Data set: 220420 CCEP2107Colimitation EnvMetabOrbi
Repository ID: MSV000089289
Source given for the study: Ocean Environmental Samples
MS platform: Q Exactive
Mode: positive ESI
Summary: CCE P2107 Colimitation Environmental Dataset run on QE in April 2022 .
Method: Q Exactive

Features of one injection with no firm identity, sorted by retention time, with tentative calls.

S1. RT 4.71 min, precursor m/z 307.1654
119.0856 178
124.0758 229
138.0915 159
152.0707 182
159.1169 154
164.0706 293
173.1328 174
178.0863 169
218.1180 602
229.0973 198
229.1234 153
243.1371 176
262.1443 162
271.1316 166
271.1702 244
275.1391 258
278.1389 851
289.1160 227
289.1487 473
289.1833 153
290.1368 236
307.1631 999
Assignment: Losses from the precursor: CH4O to 275.1391, CH3NO to 262.1443. By mass alone: 173.1328 C13H17+, 159.1169 C12H15+, 152.0707 C8H10NO2+, 138.0915 C8H12NO+, 124.0758 C7H10NO+, 119.0856 C9H11+. Formula: undetermined. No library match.

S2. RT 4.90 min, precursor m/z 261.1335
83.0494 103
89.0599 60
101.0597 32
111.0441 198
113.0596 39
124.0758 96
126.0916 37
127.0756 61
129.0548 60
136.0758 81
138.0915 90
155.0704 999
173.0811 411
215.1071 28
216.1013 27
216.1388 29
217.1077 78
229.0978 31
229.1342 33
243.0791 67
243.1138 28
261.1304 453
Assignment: Likely magnesium adduct ion: MgC12H19N3O2+.

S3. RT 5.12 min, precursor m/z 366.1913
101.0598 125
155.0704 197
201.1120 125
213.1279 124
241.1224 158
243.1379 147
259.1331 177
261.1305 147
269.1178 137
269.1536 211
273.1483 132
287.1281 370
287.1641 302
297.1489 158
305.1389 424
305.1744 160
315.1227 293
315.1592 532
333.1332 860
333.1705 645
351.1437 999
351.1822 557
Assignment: Composition C19H28NO6+; not identified further. This scan alone may not settle the call.

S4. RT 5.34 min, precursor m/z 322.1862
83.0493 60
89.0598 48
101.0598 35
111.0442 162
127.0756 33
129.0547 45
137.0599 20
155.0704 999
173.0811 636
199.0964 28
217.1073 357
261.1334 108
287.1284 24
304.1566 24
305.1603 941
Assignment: [M+NH4]+ of C14H24O7; best candidate, uncertain: 1,4,7,10,13-pentaoxacyclononadecane-14,19-dione, O=C1CCCCC(=O)OCCOCCOCCOCCO1.
Possible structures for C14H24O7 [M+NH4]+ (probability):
1,4,7,10,13-pentaoxacyclononadecane-14,19-dione, O=C1CCCCC(=O)OCCOCCOCCOCCO1, p=0.53
other, p=0.47
Fragment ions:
83.0493 C5H7O+
89.0598 C4H9O2+
111.0442 C6H7O2+
129.0547 C6H9O3+
155.0704 C8H11O3+
173.0811 C8H13O4+
217.1073 C10H17O5+
261.1334 C12H21O6+ loss of C2H7NO
305.1603 C14H25O7+ loss of NH3

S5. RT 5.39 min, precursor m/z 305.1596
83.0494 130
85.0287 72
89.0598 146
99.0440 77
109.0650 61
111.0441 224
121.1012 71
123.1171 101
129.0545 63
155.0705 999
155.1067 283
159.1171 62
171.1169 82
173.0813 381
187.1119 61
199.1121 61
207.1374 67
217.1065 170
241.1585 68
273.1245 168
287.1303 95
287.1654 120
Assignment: Likely formula C14H24O7 ([M+H]+, ion C14H25O7+).
Possible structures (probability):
1,4,7,10,13-pentaoxacyclononadecane-14,19-dione, O=C1CCCCC(=O)OCCOCCOCCOCCO1 as [M+H]+, p=0.17
bis[2-(2-hydroxyethoxy)ethyl] hexanedioate, O=C(CCCCC(=O)OCCOCCO)OCCOCCO as [M+H-H2O]+, p=0.04
other, p=0.79
Fragment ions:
83.0494 C5H7O+
85.0287 C4H5O2+
89.0598 C4H9O2+
99.0440 C5H7O2+
109.0650 C7H9O+
111.0441 C6H7O2+
121.1012 C9H13+
123.1171 C9H15+
129.0545 C6H9O3+
155.0705 C8H11O3+
155.1067 C9H15O2+
159.1171 C12H15+
171.1169 C13H15+
173.0813 C8H13O4+
187.1119 C13H15O+
207.1374 C13H19O2+ loss of CH6O5
217.1065 C10H17O5+ loss of C4H8O2

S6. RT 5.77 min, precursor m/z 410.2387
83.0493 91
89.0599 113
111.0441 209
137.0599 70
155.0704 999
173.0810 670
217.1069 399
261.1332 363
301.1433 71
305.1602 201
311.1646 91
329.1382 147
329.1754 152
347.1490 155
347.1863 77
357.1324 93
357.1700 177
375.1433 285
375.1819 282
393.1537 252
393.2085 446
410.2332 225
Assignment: Tentative composition C18H36NO9+.
Fragment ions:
83.0493 C5H7O+
89.0599 C4H9O2+
111.0441 C6H7O2+
137.0599 C8H9O2+
155.0704 C8H11O3+
173.0810 C8H13O4+
217.1069 C10H17O5+
261.1332 C12H21O6+
305.1602 C14H25O7+

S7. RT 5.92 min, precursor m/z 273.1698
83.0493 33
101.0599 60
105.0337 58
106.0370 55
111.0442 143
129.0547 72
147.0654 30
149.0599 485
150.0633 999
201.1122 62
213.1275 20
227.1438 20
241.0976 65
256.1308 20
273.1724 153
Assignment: Composition C14H25O5+; not identified further. This scan alone may not settle the call. Much of the strong signal is not assigned to this ion.

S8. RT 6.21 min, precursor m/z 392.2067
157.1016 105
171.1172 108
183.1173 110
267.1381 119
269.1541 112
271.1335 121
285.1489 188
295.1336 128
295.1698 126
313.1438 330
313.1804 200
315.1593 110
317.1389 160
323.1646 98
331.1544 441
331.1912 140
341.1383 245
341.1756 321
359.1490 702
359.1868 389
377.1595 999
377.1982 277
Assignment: Reads as metal adduct ion.

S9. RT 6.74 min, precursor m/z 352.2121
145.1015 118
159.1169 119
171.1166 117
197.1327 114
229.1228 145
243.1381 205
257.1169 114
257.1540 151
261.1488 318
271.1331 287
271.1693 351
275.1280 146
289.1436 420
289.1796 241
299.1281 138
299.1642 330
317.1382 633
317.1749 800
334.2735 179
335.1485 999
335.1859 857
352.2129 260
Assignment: Likely formula C19H26O5 ([M+NH4]+, ion C19H30NO5+).
Fragment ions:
145.1015 C11H13+
159.1169 C12H15+
171.1166 C13H15+
243.1381 C16H19O2+
257.1169 C16H17O3+ loss of C3H13NO2
257.1540 C17H21O2+ loss of C2H9NO3
261.1488 C16H21O3+ loss of C3H9NO2
271.1331 C17H19O3+ loss of C2H11NO2
271.1693 C18H23O2+ loss of CH7NO3
275.1280 C16H19O4+ loss of C3H11NO
289.1436 C17H21O4+ loss of C2H9NO
289.1796 C18H25O3+ loss of CH5NO2
299.1642 C19H23O3+ loss of 2 H2O + NH3
317.1749 C19H25O4+ loss of H2O + NH3
335.1859 C19H27O5+ loss of NH3
352.2129 precursor

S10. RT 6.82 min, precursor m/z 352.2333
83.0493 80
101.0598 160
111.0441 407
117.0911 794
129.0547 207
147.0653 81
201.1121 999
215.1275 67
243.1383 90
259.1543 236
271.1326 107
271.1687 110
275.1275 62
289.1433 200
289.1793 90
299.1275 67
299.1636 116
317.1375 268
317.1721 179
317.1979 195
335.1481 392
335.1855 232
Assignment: Tentative composition C16H34NO7+. This spectrum alone may not be enough to confirm it. Much of the strong signal is not assigned to this ion.

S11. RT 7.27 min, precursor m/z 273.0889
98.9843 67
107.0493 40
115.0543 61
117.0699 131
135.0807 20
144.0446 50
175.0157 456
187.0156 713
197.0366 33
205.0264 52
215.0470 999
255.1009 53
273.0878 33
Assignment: Tentative composition C12H18O5P+.
Fragment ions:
98.9843 H4O4P+
115.0543 C9H7+
117.0699 C9H9+
175.0157 C6H8O4P+ loss of C6H10O
187.0156 C7H8O4P+ loss of C5H10O
205.0264 C7H10O5P+ loss of C5H8
215.0470 C9H12O4P+ loss of C3H6O
273.0878 precursor

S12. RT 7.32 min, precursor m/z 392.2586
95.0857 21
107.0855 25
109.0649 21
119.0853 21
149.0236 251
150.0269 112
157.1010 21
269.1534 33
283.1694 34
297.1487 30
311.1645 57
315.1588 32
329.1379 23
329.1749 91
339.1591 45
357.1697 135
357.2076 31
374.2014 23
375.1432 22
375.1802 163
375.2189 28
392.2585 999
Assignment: By mass alone: 157.1010 C12H13+, 119.0853 C9H11+, 109.0649 C7H9O+, 107.0855 C8H11+, 95.0857 C7H11+. Formula: undetermined. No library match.

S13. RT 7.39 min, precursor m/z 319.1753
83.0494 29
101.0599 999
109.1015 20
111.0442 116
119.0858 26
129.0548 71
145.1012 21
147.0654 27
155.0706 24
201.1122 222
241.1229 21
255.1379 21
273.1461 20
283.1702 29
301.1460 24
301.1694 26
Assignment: Likely formula C15H26O7 ([M+H]+, ion C15H27O7+).
Possible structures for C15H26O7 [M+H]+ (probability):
5-[6-(4-hydroxybutoxy)-6-oxohexanoyl]oxypentanoic acid, O=C(O)CCCCOC(=O)CCCCC(=O)OCCCCO, p=0.14
other, p=0.86
Fragment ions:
101.0599 C5H9O2+
111.0442 C6H7O2+
129.0548 C6H9O3+
201.1122 C10H17O4+

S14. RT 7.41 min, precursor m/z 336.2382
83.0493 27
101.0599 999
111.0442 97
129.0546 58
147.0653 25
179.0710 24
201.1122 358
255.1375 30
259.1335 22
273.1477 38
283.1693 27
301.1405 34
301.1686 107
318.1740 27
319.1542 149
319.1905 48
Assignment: Tentative composition C16H34NO6+. This spectrum alone may not be enough to confirm it.
Fragment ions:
101.0599 C5H9O2+
111.0442 C6H7O2+
129.0546 C6H9O3+

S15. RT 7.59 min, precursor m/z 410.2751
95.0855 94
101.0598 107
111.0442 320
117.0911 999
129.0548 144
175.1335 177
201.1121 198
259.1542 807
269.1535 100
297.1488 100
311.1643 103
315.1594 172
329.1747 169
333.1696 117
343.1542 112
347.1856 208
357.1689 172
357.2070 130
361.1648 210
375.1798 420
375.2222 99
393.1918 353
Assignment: By mass alone: 129.0548 C6H9O3+, 117.0911 C6H13O2+, 111.0442 C6H7O2+, 101.0598 C5H9O2+, 95.0855 C7H11+. Formula: undetermined. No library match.
